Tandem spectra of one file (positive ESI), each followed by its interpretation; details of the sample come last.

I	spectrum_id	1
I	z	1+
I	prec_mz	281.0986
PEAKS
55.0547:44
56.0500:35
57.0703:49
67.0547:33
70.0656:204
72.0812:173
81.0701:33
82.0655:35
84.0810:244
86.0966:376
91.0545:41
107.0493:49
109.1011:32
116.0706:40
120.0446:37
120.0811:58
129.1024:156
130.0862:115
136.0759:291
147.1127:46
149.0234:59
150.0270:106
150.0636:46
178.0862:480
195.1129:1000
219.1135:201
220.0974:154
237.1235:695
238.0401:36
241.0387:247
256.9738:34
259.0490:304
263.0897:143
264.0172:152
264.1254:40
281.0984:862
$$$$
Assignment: Losses from the precursor: H2O to 263.0897. Fragments with one fitting formula: 72.0812 C4H10N+, 70.0656 C4H8N+. Formula: undetermined. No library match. Observed at 1.7 min.

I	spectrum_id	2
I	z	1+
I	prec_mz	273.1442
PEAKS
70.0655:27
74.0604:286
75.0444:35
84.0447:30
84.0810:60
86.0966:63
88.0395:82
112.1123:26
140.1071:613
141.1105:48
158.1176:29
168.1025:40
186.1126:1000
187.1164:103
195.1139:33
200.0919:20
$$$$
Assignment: Likely formula C12H20N2O5 ([M+H]+, ion C12H21N2O5+). Likely class: Carboxylic acids and derivatives. This scan alone may not settle the call. Confidence 0.89. Observed at 1.7 min.
Annotated peaks: 74.0604 = C3H8NO+ loss of C9H13NO4; 84.0810 = C5H10N+ loss of C7H11NO5; 86.0966 = C5H12N+ loss of C7H9NO5; 88.0395 = C3H6NO2+ loss of C9H15NO3; 140.1071 = C8H14NO+ loss of C4H7NO4; 168.1025 = C9H14NO2+ loss of C3H7NO3; 186.1126 = C9H16NO3+ loss of C3H5NO2

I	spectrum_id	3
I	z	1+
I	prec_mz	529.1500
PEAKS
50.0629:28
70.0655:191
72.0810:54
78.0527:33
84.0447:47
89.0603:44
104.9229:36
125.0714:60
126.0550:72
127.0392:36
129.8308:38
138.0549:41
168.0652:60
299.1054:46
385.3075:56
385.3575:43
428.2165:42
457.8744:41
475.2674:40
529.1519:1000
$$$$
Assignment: Ion formula probably C24H29N6O2S3+. This scan alone may not settle the call. Confidence 0.66. Observed at 1.7 min.
Annotated peaks: 70.0655 = C4H8N+; 72.0810 = C4H10N+; 84.0447 = C4H6NO+; 125.0714 = C6H9N2O+; 126.0550 = C6H8NO2+; 138.0549 = C7H8NO2+; 168.0652 = C6H8N4O2+•; 299.1054 = C14H15N6S+; 529.1519 = C24H29N6O2S3+ (precursor)
Ranked candidates for C24H28N6O2S3 [M+H]+: CN1CCN(c2ccc(S(=O)(=O)c3ccc(N4CCN(C)CC4)c(N=C=S)c3)cc2N=C=S)CC1: 0.34; not listed: 0.66

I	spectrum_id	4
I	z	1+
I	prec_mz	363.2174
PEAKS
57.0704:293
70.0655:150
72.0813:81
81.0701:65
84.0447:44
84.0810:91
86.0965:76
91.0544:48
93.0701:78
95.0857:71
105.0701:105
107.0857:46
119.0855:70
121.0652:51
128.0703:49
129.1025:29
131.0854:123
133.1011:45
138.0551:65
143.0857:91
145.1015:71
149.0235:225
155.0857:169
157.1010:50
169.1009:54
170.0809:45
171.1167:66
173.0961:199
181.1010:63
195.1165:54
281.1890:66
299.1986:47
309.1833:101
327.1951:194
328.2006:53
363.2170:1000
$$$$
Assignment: Losses from the precursor: 2 H2O to 327.1951. Fragments with one fitting formula: 171.1167 C13H15+, 169.1009 C13H13+, 157.1010 C12H13+, 155.0857 C12H11+, 145.1015 C11H13+, 143.0857 C11H11+, 133.1011 C10H13+, 131.0854 C10H11+, 119.0855 C9H11+, 107.0857 C8H11+, 105.0701 C8H9+, 95.0857 C7H11+, 93.0701 C7H9+, 91.0544 C7H7+, 86.0965 C5H12N+, 84.0810 C5H10N+, 84.0447 C4H6NO+, 81.0701 C6H9+, 72.0813 C4H10N+, 70.0655 C4H8N+, 57.0704 C4H9+. Formula: undetermined. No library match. Observed at 1.7 min.

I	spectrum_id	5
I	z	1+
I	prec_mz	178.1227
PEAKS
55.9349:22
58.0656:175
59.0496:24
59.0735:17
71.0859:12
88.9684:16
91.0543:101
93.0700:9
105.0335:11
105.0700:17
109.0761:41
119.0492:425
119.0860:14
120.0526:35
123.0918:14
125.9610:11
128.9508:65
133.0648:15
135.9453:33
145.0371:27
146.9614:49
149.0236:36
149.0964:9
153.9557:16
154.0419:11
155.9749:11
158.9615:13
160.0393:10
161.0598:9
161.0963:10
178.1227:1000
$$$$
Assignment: [M]+ of C11H16NO; best candidate, uncertain: trimethyl(phenacyl)azanium, C[N+](C)(C)CC(=O)c1ccccc1. Confidence 0.61. Observed at 1.7 min.
Annotated peaks: 58.0656 = C3H8N+ loss of C8H8O; 59.0496 = C3H7O+ loss of C8H9N; 91.0543 = C7H7+ loss of C4H9NO; 119.0492 = C8H7O+ loss of C3H9N; 178.1227 = C11H16NO+ (precursor)
Ranked candidates for C11H16NO [M]+: trimethyl(phenacyl)azanium, C[N+](C)(C)CC(=O)c1ccccc1: 0.61; not listed: 0.39

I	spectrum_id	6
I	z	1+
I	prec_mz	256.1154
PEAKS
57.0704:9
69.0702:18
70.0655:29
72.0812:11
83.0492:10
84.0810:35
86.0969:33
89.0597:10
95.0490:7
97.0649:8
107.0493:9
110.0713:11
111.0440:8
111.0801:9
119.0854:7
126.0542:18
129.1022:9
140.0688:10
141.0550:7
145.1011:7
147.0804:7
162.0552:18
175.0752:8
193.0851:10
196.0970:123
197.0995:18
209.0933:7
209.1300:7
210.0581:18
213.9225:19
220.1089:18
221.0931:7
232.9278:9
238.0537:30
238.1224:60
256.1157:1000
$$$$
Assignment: Ion formula probably C10H19NNaO5+. Confidence 0.66. Observed at 1.6 min.
Annotated peaks: 57.0704 = C4H9+ loss of C6H10NNaO5; 69.0702 = C5H9+ loss of C5H10NNaO5; 70.0655 = C4H8N+ loss of C6H11NaO5; 72.0812 = C4H10N+ loss of C6H9NaO5; 83.0492 = C5H7O+ loss of C5H12NNaO4; 84.0810 = C5H10N+ loss of C5H9NaO5; 86.0969 = C5H12N+ loss of C5H7NaO5; 89.0597 = C4H9O2+ loss of C6H10NNaO3; 95.0490 = C6H7O+ loss of C4H12NNaO4; 97.0649 = C6H9O+ loss of C4H10NNaO4; 107.0493 = C7H7O+ loss of C3H12NNaO4; 111.0440 = C6H7O2+ loss of C4H12NNaO3; 111.0801 = C7H11O+ loss of C3H8NNaO4; 119.0854 = C9H11+ loss of CH8NNaO5; 126.0542 = C6H8NO2+ loss of C4H11NaO3; 140.0688 = C5H11NNaO2+ loss of C5H8O3; 141.0550 = C7H9O3+ loss of C3H10NNaO2; 196.0970 = C10H14NO3+ loss of H5NaO2; 256.1157 = C10H19NNaO5+ (precursor)

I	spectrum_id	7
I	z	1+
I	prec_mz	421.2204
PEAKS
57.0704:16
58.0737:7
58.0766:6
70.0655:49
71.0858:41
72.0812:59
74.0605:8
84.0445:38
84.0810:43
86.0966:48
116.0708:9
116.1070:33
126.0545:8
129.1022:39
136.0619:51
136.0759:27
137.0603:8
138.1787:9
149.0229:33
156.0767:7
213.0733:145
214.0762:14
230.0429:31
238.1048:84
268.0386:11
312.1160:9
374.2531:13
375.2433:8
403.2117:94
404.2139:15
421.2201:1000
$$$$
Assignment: Losses from the precursor: H2O to 403.2117. Fragments with one fitting formula: 116.0708 C5H10NO2+, 86.0966 C5H12N+, 84.0810 C5H10N+, 84.0445 C4H6NO+, 74.0605 C3H8NO+, 72.0812 C4H10N+, 71.0858 C5H11+, 70.0655 C4H8N+, 57.0704 C4H9+. Formula: undetermined. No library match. Observed at 1.7 min.

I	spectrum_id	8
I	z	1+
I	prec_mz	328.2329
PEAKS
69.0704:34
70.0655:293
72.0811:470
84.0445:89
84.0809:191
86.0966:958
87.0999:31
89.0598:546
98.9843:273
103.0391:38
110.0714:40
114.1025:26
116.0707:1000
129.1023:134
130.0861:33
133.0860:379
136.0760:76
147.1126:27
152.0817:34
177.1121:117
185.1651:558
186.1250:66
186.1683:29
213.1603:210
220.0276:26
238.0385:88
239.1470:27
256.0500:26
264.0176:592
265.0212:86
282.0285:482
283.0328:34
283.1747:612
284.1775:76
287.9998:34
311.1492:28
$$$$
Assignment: Ion formula probably C14H34NO7+. Likely class: Organooxygen compounds. This scan alone may not settle the call. Confidence 0.88. Observed at 1.6 min.
Annotated peaks: 89.0598 = C4H9O2+; 133.0860 = C6H13O3+ loss of C8H21NO4; 177.1121 = C8H17O4+ loss of C6H17NO3; 283.1747 = C12H27O7+ loss of C2H7N

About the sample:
Organism: Rattus norvegicus
Instrument: Q Exactive
Preparation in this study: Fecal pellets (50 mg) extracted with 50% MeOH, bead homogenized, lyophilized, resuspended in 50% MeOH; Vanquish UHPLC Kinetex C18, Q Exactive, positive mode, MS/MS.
Material: feces
Study: ONR RatStudy
Keywords: Sleep Deprivation
Repository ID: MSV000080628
